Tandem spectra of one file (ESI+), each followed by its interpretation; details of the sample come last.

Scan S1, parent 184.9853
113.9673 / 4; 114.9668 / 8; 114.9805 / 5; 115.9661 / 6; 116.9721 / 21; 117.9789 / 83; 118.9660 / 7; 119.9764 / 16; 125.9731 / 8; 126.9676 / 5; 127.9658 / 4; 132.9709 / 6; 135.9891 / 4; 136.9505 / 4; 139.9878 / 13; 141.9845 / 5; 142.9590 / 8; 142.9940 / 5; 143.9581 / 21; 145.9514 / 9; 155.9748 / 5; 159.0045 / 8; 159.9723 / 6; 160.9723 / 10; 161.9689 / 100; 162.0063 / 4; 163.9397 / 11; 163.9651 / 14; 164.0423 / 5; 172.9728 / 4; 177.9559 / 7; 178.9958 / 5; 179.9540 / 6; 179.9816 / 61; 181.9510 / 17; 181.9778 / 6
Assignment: Likely inorganic or metal-containing ion. (p = 0.80). It comes off at 14.7 min.

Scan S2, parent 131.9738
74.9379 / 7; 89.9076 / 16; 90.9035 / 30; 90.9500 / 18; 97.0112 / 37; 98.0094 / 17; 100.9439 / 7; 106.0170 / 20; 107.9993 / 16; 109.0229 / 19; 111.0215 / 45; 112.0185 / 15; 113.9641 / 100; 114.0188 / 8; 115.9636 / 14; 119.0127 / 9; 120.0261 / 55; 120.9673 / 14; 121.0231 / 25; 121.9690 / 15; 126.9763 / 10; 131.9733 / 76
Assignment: Likely iron adduct ion: FeC2H6NO2+. This scan alone may not settle the call. (p = 0.92). It comes off at 14.7 min.

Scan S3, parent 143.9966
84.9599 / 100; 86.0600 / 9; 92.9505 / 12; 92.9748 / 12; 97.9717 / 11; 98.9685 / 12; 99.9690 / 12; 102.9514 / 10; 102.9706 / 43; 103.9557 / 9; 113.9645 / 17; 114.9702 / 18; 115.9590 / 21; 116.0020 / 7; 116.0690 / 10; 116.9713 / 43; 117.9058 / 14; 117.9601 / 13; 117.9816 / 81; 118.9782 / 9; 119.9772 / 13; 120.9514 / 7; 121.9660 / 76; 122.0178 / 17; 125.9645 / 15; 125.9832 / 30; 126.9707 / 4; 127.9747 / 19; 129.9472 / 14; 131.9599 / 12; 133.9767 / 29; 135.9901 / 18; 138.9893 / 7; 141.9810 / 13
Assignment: Likely inorganic or metal-containing ion. (p = 0.80). It comes off at 14.7 min.

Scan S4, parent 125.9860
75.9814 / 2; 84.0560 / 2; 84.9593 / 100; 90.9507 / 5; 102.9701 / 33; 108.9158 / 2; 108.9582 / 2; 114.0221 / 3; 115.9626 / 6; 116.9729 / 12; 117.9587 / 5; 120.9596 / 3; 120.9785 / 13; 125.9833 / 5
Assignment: Likely inorganic or metal-containing ion. (p = 0.80). It comes off at 14.7 min.

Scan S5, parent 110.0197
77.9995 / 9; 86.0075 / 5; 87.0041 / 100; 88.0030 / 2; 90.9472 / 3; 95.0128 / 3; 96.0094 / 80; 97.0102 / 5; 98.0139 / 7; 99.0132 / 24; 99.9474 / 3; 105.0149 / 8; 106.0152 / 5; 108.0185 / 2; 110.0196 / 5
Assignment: Likely magnesium adduct ion: MgC2H7O2Na+. (p = 0.81). It comes off at 14.8 min.

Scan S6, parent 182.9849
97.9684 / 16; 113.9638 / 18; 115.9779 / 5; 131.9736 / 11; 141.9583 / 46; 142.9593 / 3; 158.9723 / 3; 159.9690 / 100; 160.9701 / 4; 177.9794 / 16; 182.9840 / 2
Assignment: Likely inorganic or metal-containing ion. (p = 0.80). It comes off at 14.8 min.

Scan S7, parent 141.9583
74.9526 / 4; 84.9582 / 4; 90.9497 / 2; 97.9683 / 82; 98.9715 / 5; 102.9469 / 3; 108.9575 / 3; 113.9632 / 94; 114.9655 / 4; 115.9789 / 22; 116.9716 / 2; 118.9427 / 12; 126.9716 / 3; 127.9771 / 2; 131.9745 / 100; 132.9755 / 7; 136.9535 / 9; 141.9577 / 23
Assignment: Likely inorganic or metal-containing ion. (p = 0.80). It comes off at 14.8 min.

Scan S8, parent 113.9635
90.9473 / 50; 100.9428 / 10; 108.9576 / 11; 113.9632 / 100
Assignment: Likely inorganic or metal-containing ion. (p = 0.80). It comes off at 14.9 min.

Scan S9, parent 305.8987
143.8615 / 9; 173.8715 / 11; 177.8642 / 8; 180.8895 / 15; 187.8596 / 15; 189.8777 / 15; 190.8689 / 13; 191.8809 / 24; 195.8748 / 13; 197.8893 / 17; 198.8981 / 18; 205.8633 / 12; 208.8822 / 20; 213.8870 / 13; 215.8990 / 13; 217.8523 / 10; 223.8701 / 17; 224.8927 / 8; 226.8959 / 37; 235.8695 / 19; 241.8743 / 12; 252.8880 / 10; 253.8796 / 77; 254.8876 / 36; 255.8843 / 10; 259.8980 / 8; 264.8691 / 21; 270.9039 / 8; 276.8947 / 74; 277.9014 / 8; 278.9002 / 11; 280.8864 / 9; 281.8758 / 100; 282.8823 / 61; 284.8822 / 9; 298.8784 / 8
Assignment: Likely inorganic or metal-containing ion. (p = 0.80). It comes off at 14.9 min.

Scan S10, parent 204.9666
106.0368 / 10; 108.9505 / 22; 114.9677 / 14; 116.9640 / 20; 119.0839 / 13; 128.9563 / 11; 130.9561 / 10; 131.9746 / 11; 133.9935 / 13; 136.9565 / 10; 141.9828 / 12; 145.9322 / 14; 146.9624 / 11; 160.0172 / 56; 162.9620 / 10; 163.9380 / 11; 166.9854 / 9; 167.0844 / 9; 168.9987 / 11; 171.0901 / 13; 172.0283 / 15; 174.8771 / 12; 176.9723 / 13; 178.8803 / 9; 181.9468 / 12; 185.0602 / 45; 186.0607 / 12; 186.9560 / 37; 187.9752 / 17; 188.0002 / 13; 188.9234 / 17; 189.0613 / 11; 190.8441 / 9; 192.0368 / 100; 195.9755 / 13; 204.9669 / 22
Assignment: Precursor loses H2O to 186.9560, CO to 176.9723. It comes off at 14.9 min.

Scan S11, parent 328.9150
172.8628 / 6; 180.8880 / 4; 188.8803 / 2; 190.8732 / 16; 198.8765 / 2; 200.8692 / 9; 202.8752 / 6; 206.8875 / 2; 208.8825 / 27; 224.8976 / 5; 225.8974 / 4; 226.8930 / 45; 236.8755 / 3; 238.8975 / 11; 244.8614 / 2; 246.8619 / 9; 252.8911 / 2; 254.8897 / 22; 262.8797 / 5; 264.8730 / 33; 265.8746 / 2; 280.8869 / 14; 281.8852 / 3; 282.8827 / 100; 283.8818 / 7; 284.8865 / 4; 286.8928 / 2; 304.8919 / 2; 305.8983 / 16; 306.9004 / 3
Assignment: Likely inorganic or metal-containing ion. (p = 0.80). It comes off at 14.9 min.

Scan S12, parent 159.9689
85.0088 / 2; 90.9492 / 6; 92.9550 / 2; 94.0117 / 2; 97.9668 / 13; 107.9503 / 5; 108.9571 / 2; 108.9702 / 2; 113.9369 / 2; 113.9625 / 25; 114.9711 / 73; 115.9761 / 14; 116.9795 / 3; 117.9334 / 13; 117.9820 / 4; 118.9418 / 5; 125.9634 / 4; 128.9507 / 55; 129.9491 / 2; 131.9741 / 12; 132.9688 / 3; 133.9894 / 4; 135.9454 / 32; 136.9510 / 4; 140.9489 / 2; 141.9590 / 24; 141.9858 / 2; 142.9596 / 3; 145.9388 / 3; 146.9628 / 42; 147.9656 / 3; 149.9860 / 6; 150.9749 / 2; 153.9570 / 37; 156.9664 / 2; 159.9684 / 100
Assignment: Likely inorganic or metal-containing ion. (p = 0.80). It comes off at 14.9 min.

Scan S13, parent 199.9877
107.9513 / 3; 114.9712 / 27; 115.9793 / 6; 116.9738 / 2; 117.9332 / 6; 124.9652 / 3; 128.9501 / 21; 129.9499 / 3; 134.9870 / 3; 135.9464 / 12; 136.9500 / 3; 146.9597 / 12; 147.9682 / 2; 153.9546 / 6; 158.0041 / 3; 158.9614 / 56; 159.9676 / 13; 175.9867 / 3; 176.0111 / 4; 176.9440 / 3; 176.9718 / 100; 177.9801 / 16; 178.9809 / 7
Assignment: Likely inorganic or metal-containing ion. (p = 0.80). It comes off at 14.9 min.

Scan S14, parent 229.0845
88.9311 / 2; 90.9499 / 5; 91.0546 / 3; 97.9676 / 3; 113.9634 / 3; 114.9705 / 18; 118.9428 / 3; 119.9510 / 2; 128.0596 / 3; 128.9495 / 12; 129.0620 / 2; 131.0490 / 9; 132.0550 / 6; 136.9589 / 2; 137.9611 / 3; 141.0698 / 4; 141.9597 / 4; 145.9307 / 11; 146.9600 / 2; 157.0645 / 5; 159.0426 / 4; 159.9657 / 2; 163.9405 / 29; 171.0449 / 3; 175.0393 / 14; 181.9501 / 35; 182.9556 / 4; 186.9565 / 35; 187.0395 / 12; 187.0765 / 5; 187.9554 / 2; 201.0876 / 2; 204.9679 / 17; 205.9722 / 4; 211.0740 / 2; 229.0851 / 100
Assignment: Ion formula C14H13O3+; adduct and structure open. This scan alone may not settle the call. Much of the strong signal is not assigned to this ion. It comes off at 15.0 min.

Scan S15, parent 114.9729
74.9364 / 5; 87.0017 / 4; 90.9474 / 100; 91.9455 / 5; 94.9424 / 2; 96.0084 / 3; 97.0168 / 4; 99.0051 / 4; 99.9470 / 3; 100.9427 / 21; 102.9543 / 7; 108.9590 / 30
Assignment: Likely inorganic or metal-containing ion. (p = 0.80). It comes off at 15.0 min.

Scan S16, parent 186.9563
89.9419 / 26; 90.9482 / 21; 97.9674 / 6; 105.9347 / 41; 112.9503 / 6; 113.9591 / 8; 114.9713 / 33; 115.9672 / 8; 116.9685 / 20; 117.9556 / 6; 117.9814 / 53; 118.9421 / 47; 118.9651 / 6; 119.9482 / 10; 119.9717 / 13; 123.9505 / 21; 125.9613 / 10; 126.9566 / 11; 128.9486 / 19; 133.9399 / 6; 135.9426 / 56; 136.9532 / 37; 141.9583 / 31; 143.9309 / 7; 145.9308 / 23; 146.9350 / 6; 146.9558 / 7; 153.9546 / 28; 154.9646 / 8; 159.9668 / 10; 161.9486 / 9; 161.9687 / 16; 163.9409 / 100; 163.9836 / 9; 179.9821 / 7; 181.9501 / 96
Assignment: Likely inorganic or metal-containing ion. (p = 0.80). It comes off at 15.0 min.

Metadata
Source: Citrus sinensis
Mass spectrometer: maXis 4G
Preparation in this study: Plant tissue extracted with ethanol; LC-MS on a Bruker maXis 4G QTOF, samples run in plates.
Sample metadata: hlb disease rating: 1; material: Leaf; health: Unclassified; genotype: rootstock: 897 (Cleo x Flying Dragon Trifoliate); strain: Ruby Red
Project: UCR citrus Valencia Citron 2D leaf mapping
